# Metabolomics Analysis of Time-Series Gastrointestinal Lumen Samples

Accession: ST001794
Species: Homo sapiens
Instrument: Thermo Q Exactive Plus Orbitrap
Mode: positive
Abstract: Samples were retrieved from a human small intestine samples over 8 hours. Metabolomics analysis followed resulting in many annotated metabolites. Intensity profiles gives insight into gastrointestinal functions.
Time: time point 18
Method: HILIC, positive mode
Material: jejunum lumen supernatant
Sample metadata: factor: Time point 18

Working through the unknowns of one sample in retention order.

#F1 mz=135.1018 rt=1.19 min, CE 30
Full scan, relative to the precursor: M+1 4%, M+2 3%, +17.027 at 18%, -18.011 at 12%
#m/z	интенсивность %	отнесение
73.065	100	C4H9O+ loss of C2H6O2
81.916	77
Assignment: Tentatively 2-(2-Ethoxyethoxy)ethanol, CCOCCOCCO (C6H14O3, [M+H]+). Likely class: Organooxygen compounds. A better scan would help confirm this.
Chance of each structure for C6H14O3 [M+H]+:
  2-(2-Ethoxyethoxy)ethanol, CCOCCOCCO: 54%
  something else: 46%

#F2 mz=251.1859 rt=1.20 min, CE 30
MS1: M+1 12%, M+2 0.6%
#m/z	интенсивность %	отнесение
59.049	100	C3H7O+
117.091	19	C6H13O2+
57.034	6	C3H5O+
251.186	3	precursor
175.134	2
99.080	1
Assignment: Tentatively Tetrapropylene glycol, CC(O)COC(C)COC(C)COC(C)CO (C12H26O5, [M+H]+). Likely class: Organooxygen compounds.
Chance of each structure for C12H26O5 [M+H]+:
  Tetrapropylene glycol, CC(O)COC(C)COC(C)COC(C)CO: 54%
  CC(O)COCC(C)OC(C)COCC(C)O: 7%
  1-[2-[2-(2-hydroxypropoxy)propoxy]propoxy]propan-2-ol, CC(O)COCC(C)OCC(C)OCC(C)O: 6%
  3-[3-[3-(3-hydroxypropoxy)propoxy]propoxy]propan-1-ol, OCCCOCCCOCCCOCCCO: 4%
  something else: 29%

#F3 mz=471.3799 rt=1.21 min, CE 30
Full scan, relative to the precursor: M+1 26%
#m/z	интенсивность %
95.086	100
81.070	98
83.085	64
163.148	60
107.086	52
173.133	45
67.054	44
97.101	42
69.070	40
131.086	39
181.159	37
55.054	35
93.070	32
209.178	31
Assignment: Tentative formulas, best first: C26H51N2O5+ (score 0.57, explains 84%). If C26H51N2O5+: peaks explained: 181.159 C12H21O+, 173.133 C13H17+, 163.148 C12H19+, 131.086 C10H11+, 107.086 C8H11+, 97.101 C7H13+, 95.086 C7H11+, 93.070 C7H9+, 83.085 C6H11+, 81.070 C6H9+, 69.070 C5H9+, 67.054 C5H7+, 55.054 C4H7+.

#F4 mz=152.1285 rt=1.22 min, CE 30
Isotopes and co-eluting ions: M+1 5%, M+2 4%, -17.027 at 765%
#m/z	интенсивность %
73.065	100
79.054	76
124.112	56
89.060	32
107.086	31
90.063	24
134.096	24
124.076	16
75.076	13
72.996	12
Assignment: [M+NH4]+ of C6H14O3, probably 2-(2-Ethoxyethoxy)ethanol, CCOCCOCCO.

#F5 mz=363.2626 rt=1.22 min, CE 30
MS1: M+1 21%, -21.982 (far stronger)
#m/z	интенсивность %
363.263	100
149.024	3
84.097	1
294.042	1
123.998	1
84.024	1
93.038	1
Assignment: Composition C19H36N2NaO3+; not identified further. This ion alone may not settle the call.

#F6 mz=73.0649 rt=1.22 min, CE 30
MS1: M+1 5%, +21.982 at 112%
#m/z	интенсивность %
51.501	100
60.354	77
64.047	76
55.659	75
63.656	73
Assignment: Composition C4H9O+; not identified further. A better scan would help confirm this.

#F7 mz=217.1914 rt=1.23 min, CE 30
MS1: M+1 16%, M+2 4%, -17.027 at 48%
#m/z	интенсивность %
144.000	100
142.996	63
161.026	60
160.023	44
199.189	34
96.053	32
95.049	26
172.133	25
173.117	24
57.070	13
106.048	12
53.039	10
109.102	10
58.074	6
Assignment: Composition C11H25N2O2+; not identified further. This ion alone may not settle the call. Much of the strong signal is not assigned to this ion.

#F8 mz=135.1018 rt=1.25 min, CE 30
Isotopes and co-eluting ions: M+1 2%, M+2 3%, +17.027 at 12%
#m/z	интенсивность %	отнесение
73.065	100	C4H9O+ loss of C2H6O2
111.891	50
Assignment: Tentatively 2-(2-Ethoxyethoxy)ethanol, CCOCCOCCO (C6H14O3, [M+H]+). Likely class: Organooxygen compounds. A better scan would help confirm this.
Chance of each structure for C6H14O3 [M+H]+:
  2-(2-Ethoxyethoxy)ethanol, CCOCCOCCO: 54%
  something else: 46%

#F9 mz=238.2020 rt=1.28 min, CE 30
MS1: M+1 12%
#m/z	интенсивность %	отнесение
59.049	100	C3H7O+
117.091	21	C6H13O2+
201.177	15
131.838	11
156.914	8
Assignment: Tentative composition C11H28NO4+.

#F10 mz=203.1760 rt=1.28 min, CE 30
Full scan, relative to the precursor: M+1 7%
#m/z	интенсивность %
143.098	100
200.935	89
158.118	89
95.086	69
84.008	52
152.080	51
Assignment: Composition C10H23N2O2+; not identified further. This ion alone may not settle the call.

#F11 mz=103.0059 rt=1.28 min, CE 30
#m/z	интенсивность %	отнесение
103.006	100	precursor
75.995	7	C2H3ClN+ loss of HCN
52.134	1
61.773	1
99.495	1
69.491	1
Assignment: Ion C3H4ClN2+, likely [M+H]+ of C3H3ClN2; structure open. A better scan would help confirm this.
Chance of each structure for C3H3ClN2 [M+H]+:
  4-chloro-1H-pyrazole, Clc1cn[nH]c1: 19%
  5-chloro-1H-imidazole, Clc1cnc[nH]1: 3%
  2-chloro-1H-imidazole, Clc1ncc[nH]1: 3%
  something else: 75%

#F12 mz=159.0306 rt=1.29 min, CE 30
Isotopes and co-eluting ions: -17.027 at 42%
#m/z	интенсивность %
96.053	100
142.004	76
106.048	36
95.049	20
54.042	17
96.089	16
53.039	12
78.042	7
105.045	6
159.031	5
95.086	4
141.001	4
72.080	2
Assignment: Losses from the precursor: NH3 to 142.004. Small ions: 95.049 C6H7O+, 53.039 C4H5+.

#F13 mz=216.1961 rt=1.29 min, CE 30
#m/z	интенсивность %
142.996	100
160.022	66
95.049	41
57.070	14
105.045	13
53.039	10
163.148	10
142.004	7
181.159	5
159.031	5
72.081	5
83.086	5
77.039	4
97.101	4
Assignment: Tentative composition C12H26NO2+. Much of the strong signal is not assigned to this ion. The spectrum may be mixed.

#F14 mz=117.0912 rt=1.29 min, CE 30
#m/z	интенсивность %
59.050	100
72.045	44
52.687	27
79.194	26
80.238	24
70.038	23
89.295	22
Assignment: Composition C6H13O2+; not identified further. Much of the strong signal is not assigned to this ion.

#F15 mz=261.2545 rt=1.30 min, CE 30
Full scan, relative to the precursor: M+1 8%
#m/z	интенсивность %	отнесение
216.197	100	C12H26NO2+ loss of C2H7N
198.185	34	C12H24NO+ loss of C2H9NO
118.107	28
254.137	27
Assignment: Tentative composition C14H33N2O2+. A better scan would help confirm this.
